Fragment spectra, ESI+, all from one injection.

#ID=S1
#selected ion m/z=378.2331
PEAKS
#1 {378.237, 100} (precursor)
#2 {372.224, 34}
#3 {371.723, 88}
#4 {326.245, 23}
#5 {286.706, 45}
#6 {286.206, 98}
#7 {285.690, 46}
#8 {285.198, 41} (C18H25N2O+ (C2H7NO3 lost))
#9 {229.151, 37} (C11H21N2O3+)
#10 {205.097, 35} (C11H13N2O2+)
#11 {188.070, 55} (C11H10NO2+)
#12 {170.061, 34} (C11H8NO+)
#13 {159.091, 62} (C10H11N2+)
#14 {142.086, 25} (C7H12NO2+)
#15 {116.070, 70} (C5H10NO2+)
#16 {115.086, 23} (C5H11N2O+)
#17 {114.090, 28} (C6H12NO+)
#18 {112.085, 26} (C5H10N3+)
Interpretation: Likely formula C20H31N3O4 ([M+H]+, ion C20H32N3O4+). This scan alone may not settle the call. Estimated probability 0.78. RT 5.5 min.
Possible structures for C20H31N3O4 [M+H]+ (probability): CCCCC(=O)NC(Cc1ccccc1)C(=O)NC(CCCCN)C(=O)O (in silico) 6%; CC(C)CC(=O)NC(Cc1ccccc1)C(=O)NC(CCCCN)C(=O)O (in silico) 5%; not listed 89%

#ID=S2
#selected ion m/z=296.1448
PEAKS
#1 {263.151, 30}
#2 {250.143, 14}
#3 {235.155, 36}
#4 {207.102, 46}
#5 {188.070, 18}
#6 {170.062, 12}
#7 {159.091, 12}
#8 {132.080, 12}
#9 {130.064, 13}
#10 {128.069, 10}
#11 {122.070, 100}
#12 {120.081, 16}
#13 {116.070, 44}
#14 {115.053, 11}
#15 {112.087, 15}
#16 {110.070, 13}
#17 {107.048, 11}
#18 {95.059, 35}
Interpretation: Low-mass fragments fit 116.070 C5H10NO2+. RT 5.0 min.

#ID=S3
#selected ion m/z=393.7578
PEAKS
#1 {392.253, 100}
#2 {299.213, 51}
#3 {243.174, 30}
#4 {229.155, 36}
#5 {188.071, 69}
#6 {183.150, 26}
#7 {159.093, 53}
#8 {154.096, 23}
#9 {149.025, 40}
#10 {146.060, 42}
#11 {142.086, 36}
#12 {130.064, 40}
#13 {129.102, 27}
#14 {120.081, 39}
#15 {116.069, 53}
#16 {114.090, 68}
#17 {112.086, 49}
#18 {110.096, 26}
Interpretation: Low-mass fragments fit 116.069 C5H10NO2+, 110.096 C7H12N+. RT 5.4 min.

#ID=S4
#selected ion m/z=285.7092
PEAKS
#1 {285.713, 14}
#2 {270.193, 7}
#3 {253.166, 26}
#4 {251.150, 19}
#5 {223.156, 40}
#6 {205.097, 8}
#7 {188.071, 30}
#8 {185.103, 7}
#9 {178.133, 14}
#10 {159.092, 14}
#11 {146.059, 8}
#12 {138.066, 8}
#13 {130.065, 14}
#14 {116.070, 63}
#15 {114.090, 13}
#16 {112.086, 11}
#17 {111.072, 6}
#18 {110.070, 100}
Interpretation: Unassigned. RT 4.5 min.

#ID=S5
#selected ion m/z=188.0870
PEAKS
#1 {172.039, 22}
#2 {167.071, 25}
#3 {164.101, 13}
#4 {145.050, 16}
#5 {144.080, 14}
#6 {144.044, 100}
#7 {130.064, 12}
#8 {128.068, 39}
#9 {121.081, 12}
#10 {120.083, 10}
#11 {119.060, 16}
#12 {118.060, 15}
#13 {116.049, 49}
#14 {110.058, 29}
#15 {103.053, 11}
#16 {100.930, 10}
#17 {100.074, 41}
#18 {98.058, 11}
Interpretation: Not annotated. RT 3.8 min.

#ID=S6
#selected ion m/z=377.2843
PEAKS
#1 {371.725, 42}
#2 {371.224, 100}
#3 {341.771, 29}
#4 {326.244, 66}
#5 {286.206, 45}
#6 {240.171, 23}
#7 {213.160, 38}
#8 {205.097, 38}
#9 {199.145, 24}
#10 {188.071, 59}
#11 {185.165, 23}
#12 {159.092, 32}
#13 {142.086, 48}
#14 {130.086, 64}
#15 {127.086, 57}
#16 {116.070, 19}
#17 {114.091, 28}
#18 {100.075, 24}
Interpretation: Low-mass fragments fit 116.070 C5H10NO2+. RT 5.2 min.

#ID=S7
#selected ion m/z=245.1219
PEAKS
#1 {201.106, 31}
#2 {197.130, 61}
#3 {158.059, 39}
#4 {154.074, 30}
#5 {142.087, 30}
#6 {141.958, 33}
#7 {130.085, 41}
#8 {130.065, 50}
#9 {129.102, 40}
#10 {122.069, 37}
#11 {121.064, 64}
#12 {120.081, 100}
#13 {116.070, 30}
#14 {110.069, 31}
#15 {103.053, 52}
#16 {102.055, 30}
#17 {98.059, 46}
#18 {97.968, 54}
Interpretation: Low-mass fragments fit 116.070 C5H10NO2+, 102.055 C4H8NO2+. RT 1.7 min.

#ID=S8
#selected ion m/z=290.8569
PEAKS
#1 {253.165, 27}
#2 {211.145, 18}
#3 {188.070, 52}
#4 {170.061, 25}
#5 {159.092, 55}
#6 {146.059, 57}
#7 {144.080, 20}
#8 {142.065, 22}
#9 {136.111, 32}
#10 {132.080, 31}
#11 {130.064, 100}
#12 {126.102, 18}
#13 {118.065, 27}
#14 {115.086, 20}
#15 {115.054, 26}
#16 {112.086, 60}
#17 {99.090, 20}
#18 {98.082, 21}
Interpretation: Unknown. RT 5.4 min.

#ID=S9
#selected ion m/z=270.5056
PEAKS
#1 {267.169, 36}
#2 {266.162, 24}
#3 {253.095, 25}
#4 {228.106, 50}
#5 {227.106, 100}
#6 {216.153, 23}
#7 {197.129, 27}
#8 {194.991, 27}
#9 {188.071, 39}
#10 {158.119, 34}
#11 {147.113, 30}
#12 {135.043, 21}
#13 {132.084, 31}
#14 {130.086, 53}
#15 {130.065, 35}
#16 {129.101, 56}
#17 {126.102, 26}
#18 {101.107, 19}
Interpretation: No annotation. RT 5.5 min.

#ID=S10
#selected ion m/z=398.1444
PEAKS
#1 {326.244, 15}
#2 {266.107, 100} (C11H16N5OS+)
#3 {248.097, 16}
#4 {229.156, 16}
#5 {213.157, 13} (C11H21N2O2+)
#6 {188.071, 26} (C11H10NO2+)
#7 {185.165, 14} (C10H21N2O+)
#8 {182.049, 84}
#9 {159.091, 22} (C10H11N2+)
#10 {142.086, 30} (C7H12NO2+)
#11 {130.064, 15} (C9H8N+)
#12 {129.101, 11} (C6H13N2O+)
#13 {128.070, 12} (C6H10NO2+)
#14 {120.080, 24} (C8H10N+)
#15 {116.070, 38} (C5H10NO2+)
#16 {114.091, 22} (C6H12NO+)
#17 {113.069, 10}
#18 {112.086, 14} (C5H10N3+)
Interpretation: Tentatively 2-Methylthioribosyl-trans-zeatin, CSc1nc(NCC=C(C)CO)c2ncn(C3OC(CO)C(O)C3O)c2n1 (C16H23N5O5S, [M+H]+). This scan alone may not settle the call. Estimated probability 0.58. RT 5.3 min.
Possible structures for C16H23N5O5S [M+H]+ (probability): 2-Methylthioribosyl-trans-zeatin, CSc1nc(NCC=C(C)CO)c2ncn(C3OC(CO)C(O)C3O)c2n1 58%; not listed 42%

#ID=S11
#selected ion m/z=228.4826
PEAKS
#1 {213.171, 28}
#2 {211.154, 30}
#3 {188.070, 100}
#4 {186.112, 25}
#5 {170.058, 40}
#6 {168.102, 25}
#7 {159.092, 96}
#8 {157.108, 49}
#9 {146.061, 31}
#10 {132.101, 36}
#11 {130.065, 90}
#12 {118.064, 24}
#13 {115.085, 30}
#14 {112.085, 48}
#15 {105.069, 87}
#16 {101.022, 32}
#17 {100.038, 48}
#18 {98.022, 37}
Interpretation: No confident match or formula. RT 4.2 min.

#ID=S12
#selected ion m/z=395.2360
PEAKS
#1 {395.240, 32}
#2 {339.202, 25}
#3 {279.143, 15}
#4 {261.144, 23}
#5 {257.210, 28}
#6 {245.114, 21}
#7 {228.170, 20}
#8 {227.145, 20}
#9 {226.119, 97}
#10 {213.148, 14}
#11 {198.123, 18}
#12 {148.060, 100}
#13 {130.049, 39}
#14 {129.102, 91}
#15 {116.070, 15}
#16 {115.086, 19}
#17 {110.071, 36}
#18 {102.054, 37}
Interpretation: Low-mass fragments fit 116.070 C5H10NO2+, 115.086 C5H11N2O+, 102.054 C4H8NO2+. RT 3.9 min.

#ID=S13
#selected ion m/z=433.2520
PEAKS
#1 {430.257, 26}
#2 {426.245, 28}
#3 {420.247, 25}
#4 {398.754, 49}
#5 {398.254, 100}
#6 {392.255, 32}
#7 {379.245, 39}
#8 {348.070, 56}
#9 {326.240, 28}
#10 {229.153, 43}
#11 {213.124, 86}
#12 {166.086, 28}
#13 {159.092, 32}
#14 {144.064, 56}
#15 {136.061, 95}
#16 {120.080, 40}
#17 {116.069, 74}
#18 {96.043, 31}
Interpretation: Low-mass fragments fit 116.069 C5H10NO2+. RT 5.5 min.

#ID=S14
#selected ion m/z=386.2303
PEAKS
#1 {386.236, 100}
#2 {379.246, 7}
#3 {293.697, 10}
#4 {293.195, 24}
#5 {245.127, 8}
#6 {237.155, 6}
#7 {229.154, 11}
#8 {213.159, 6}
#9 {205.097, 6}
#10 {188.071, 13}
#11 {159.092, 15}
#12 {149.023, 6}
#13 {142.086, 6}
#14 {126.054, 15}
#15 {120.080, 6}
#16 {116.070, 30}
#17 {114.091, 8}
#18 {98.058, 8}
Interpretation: Low-mass fragments fit 116.070 C5H10NO2+. RT 5.3 min.

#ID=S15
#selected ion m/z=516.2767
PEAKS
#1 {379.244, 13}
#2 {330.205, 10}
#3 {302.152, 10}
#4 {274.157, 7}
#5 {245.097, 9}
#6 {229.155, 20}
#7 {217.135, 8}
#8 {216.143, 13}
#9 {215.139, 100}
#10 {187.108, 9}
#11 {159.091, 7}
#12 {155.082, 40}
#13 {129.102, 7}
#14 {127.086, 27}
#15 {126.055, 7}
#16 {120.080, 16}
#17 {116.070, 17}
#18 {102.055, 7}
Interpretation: Low-mass fragments fit 116.070 C5H10NO2+, 102.055 C4H8NO2+. RT 5.2 min.

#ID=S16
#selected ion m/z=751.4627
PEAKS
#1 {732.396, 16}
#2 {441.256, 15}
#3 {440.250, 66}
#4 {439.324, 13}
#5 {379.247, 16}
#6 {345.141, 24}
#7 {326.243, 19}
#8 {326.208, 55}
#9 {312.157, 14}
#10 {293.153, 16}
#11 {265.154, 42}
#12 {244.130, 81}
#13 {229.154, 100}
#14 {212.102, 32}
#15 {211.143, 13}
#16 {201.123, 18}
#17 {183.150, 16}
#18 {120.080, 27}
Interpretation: Unknown. RT 5.2 min.

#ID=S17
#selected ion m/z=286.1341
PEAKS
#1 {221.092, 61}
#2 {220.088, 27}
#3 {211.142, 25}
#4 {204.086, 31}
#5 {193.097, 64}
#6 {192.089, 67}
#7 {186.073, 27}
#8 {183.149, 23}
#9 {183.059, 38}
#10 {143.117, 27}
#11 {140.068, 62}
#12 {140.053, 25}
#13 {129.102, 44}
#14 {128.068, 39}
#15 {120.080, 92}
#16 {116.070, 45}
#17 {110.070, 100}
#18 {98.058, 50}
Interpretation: Low-mass fragments fit 116.070 C5H10NO2+. RT 2.2 min.

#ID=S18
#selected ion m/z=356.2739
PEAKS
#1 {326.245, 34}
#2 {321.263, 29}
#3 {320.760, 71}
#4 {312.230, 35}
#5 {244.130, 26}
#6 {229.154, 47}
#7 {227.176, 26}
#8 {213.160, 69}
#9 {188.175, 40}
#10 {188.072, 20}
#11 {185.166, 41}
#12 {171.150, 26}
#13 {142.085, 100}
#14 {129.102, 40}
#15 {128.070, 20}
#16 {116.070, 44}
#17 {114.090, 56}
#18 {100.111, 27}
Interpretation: Low-mass fragments fit 171.150 C9H19N2O+, 116.070 C5H10NO2+, 100.111 C6H14N+. RT 5.1 min.

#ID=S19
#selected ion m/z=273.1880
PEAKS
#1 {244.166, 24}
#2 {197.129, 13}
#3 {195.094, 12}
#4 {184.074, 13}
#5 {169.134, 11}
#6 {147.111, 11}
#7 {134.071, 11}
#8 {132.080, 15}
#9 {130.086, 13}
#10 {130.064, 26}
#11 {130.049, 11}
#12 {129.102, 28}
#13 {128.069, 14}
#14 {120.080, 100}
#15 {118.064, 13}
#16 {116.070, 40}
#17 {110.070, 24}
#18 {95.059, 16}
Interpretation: Low-mass fragments fit 116.070 C5H10NO2+. RT 3.7 min.

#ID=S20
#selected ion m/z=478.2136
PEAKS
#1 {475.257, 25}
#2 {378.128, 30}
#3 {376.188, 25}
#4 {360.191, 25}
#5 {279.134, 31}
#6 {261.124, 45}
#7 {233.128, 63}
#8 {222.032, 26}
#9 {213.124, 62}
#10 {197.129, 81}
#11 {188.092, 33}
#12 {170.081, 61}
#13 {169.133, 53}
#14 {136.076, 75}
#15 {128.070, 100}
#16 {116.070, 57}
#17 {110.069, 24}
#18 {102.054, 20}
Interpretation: Low-mass fragments fit 116.070 C5H10NO2+, 102.054 C4H8NO2+. RT 4.0 min.

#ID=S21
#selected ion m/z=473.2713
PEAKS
#1 {379.244, 24}
#2 {376.222, 8} (C20H30N3O4+ (C5H7NO lost))
#3 {372.741, 11}
#4 {372.237, 23}
#5 {245.128, 25} (C14H17N2O2+)
#6 {230.158, 12}
#7 {229.155, 100}
#8 {229.097, 9} (C13H13N2O2+)
#9 {217.133, 25} (C13H17N2O+)
#10 {211.145, 11}
#11 {205.097, 8} (C11H13N2O2+)
#12 {188.070, 13} (C11H10NO2+)
#13 {183.150, 8} (C10H19N2O+)
#14 {159.093, 8}
#15 {136.062, 9}
#16 {129.101, 18} (C6H13N2O+)
#17 {120.080, 27} (C8H10N+)
#18 {116.070, 22} (C5H10NO2+)
Interpretation: Likely formula C25H36N4O5 ([M+H]+, ion C25H37N4O5+). This scan alone may not settle the call. Estimated probability 0.91. RT 5.5 min.
Possible structures for C25H36N4O5 [M+H]+ (probability): CCC(C)C(NC(=O)C1CCCN1C(=O)C(Cc1ccccc1)NC(=O)C1CCCN1)C(=O)O (in silico) 17%; CC(C)CC(NC(=O)C1CCCN1C(=O)C(Cc1ccccc1)NC(=O)C1CCCN1)C(=O)O (in silico) 3%; not listed 80%

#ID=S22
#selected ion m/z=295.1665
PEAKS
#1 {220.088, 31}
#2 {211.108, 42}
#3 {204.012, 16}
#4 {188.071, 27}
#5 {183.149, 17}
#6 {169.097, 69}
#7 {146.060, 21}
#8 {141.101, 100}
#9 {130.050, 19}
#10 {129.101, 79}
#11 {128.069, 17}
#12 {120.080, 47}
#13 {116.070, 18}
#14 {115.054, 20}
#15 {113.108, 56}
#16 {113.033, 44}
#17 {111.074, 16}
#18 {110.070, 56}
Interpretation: Low-mass fragments fit 116.070 C5H10NO2+, 113.108 C6H13N2+. RT 3.4 min.

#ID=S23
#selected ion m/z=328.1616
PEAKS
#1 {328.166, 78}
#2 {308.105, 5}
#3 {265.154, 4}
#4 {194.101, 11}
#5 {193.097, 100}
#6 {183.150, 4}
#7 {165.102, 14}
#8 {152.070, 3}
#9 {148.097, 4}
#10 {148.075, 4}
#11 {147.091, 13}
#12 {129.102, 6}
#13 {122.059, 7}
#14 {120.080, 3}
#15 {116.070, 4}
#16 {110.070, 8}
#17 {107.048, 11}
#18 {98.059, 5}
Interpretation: Formula candidates: C18H22N3O3+, score 0.09. RT 3.6 min.

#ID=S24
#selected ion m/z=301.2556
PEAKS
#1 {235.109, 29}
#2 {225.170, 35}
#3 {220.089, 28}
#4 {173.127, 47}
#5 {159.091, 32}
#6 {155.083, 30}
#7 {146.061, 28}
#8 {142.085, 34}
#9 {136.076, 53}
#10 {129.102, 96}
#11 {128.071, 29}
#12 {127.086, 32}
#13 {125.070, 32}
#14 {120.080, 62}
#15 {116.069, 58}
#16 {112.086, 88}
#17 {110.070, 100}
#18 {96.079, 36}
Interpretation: Low-mass fragments fit 116.069 C5H10NO2+. RT 3.9 min.

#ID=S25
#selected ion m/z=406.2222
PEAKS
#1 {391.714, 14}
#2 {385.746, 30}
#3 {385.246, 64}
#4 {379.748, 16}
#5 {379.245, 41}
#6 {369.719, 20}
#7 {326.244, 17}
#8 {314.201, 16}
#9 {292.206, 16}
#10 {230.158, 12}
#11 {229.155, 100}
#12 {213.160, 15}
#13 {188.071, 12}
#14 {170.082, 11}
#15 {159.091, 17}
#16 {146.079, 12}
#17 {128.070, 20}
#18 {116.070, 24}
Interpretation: Low-mass fragments fit 146.079 C6H12NO3+, 116.070 C5H10NO2+. RT 5.4 min.

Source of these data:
Organism: Photorhabdus or Xenorhabdus
Instrument: impact
Preparation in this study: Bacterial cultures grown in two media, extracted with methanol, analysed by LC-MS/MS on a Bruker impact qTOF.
Method: Bruker impact qTOF LC-MS/MS
Material: bacterial culture extract
Extract: methanol
Study: PhotoXeno Thai screen
Repository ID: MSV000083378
